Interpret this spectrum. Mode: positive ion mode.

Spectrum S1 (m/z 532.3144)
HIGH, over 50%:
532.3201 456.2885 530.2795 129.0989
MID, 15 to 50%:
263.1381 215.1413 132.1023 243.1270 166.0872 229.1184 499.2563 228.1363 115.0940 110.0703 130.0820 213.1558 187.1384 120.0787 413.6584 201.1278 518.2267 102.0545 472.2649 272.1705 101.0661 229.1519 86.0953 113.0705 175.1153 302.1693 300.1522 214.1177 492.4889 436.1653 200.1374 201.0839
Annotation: Fragments with one fitting formula: 113.0705 C5H9N2O+, 110.0703 C5H8N3+, 102.0545 C4H8NO2+, 86.0953 C5H12N+. Commonly read as 110.0703 (histidine immonium), 86.0953 (leucine or isoleucine immonium), though other structures fit. No formula scored well. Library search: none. Retention time: 3.2 min.

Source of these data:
Sample origin: Homo sapiens
MS platform: maXis
Study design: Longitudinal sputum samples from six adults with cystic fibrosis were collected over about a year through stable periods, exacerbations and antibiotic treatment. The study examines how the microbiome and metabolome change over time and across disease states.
Extract: ethyl acetate and methanol
Method: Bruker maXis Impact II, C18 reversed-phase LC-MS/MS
Material: sputum
Clinical group: cystic fibrosis
Data set: Longitudinal CF Sputum Samples
Accession: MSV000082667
